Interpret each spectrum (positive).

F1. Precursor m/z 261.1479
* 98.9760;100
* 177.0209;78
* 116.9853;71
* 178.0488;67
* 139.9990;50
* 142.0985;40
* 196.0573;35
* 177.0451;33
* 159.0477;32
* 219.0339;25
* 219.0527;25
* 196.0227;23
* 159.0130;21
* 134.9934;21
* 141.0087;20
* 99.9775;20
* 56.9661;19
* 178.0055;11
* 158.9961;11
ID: Tentative composition C16H21O3+. This scan alone may not settle the call. RT = 3.7 min

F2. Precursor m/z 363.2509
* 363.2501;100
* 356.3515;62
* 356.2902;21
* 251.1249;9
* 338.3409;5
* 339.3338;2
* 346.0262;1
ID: Ion formula C20H36NaO4+; adduct and structure open. Another ion of the same compound would help confirm this. RT = 3.5 min

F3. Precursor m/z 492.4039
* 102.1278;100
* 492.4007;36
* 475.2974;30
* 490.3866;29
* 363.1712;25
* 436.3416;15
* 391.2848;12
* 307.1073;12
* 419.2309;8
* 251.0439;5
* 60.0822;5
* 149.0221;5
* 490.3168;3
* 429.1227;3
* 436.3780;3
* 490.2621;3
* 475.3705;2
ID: Tentative composition C30H54NO4+. This scan alone may not settle the call. RT = 3.7 min.
Peaks: 492.4007 C30H54NO4+ (precursor) | 436.3416 C26H46NO4+ loss of C4H8 | 391.2848 C24H39O4+ | 149.0221 C8H5O3+ | 102.1278 C6H16N+

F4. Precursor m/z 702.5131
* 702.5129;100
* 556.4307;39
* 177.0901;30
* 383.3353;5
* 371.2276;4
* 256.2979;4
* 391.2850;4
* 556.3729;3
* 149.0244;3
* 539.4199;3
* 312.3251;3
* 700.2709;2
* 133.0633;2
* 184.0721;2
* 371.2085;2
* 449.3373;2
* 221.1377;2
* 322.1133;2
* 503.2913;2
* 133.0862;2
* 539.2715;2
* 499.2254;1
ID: Likely Soblidotin, CCC(C)C(C(CC(=O)N1CCCC1C(OC)C(C)C(=O)NCCc1ccccc1)OC)N(C)C(=O)C(NC(=O)C(C(C)C)N(C)C)C(C)C or a close isomer (C39H67N5O6, [M+H]+). RT = 3.7 min.
Structure candidates for C39H67N5O6 [M+H]+, most likely first: 13% Soblidotin, CCC(C)C(C(CC(=O)N1CCCC1C(OC)C(C)C(=O)NCCc1ccccc1)OC)N(C)C(=O)C(NC(=O)C(C(C)C)N(C)C)C(C)C | 87% other
Peaks: 702.5129 C39H68N5O6+ (precursor) | 556.3729 C32H50N3O5+ | 391.2850 C24H39O4+ | 383.3353 C21H43N4O2+ | 371.2276 C17H31N4O5+ | 322.1133 C13H16N5O5+ | 312.3251 C20H42NO+ | 256.2979 C17H38N+ | 184.0721 C7H10N3O3+ | 177.0901 C11H13O2+ | 149.0244 C8H5O3+

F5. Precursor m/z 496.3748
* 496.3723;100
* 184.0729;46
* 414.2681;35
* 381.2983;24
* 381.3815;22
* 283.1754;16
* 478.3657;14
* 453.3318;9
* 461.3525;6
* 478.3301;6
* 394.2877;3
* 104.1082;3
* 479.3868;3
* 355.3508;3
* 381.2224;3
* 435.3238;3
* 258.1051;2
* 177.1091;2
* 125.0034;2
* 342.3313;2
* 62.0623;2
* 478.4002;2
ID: Ion formula C25H55NO6P+; adduct and structure open. RT = 3.9 min

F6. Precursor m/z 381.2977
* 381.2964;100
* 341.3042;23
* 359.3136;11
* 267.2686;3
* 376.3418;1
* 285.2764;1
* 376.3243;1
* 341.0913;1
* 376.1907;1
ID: A weak lead: MG 18:0, C21H42O4, [M+Na]+. Another ion of the same compound would help confirm this. RT = 3.8 min.
Peaks: 381.2964 C21H42NaO4+ (precursor) | 341.3042 C21H41O3+ loss of HNaO | 267.2686 C18H35O+

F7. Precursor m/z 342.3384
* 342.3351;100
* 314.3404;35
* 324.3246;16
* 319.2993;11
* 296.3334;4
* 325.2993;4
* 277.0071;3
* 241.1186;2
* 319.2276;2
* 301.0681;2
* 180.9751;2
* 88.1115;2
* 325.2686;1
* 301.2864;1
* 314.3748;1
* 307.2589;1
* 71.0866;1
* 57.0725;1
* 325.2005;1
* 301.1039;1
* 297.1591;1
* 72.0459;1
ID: Tentative composition C21H44NO2+. This scan alone may not settle the call. RT = 3.9 min.
Peaks: 342.3351 C21H44NO2+ (precursor) | 324.3246 C21H42NO+ loss of H2O | 314.3404 C20H44NO+ loss of CO

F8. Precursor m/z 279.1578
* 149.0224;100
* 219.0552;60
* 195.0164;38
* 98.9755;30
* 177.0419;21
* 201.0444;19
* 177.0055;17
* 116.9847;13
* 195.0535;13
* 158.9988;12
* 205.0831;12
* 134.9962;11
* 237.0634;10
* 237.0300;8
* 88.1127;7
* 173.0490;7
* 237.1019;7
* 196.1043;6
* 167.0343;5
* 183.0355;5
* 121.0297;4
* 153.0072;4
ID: Ion formula C16H23O4+; adduct and structure open. May be an in-source fragment. RT = 3.7 min

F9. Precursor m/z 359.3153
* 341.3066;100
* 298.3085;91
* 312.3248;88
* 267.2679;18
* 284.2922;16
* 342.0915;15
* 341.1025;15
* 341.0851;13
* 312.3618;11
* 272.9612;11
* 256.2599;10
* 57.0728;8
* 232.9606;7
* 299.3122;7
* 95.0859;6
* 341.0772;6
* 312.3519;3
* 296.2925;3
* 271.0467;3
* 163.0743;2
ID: A weak lead: MG 18:0, C21H42O4, [M+H]+. RT = 3.8 min

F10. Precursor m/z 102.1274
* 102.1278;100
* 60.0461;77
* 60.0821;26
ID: C6H16N+; most likely C6H15N as [M+H]+. No structure assigned. RT = 3.8 min

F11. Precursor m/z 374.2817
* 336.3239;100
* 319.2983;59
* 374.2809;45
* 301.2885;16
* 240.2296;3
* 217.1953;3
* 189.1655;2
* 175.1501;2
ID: Tentative composition C22H41KNO+. Another ion of the same compound would help confirm this. RT = 3.9 min

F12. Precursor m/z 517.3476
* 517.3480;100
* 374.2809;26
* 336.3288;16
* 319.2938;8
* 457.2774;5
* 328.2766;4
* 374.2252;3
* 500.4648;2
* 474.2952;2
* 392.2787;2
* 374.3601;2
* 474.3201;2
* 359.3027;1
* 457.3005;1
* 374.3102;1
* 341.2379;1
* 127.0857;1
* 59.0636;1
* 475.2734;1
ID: Tentative composition C29H50NaO6+. Another ion of the same compound would help confirm this. RT = 3.9 min.
Peaks: 517.3480 C29H50NaO6+ (precursor) | 319.2938 C20H40NaO+

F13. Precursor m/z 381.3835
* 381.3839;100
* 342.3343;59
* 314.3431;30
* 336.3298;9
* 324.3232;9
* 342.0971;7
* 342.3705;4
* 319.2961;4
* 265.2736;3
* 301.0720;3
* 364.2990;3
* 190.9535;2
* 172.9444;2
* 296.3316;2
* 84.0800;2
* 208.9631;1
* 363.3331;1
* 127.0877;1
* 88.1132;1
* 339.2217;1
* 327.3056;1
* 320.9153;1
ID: Ion formula C24H49N2O+; adduct and structure open. This scan alone may not settle the call. RT = 3.9 min

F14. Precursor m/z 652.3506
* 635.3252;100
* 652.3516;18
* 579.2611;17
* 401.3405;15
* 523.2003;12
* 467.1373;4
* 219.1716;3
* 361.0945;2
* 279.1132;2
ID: Tentative composition C34H56NO7P2+. RT = 3.8 min.
Peaks: 652.3516 C34H56NO7P2+ (precursor) | 635.3252 C34H53O7P2+ loss of NH3 | 579.2611 C30H45O7P2+ loss of C4H11N | 523.2003 C26H37O7P2+ | 401.3405 C27H45O2+

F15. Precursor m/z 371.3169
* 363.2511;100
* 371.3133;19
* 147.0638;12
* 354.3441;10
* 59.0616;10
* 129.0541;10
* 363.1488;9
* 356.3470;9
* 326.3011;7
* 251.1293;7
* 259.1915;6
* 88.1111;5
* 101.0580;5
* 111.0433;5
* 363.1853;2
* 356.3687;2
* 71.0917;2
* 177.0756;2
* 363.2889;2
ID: Ion formula C22H43O4+; adduct and structure open. This scan alone may not settle the call. Some main peaks are unassigned, so the spectrum may be mixed. RT = 3.6 min

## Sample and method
Source: Mus musculus
Sample metadata: treatment: maternal Mediterranean diet plus BPA; time: 10 months; material: plasma
Title: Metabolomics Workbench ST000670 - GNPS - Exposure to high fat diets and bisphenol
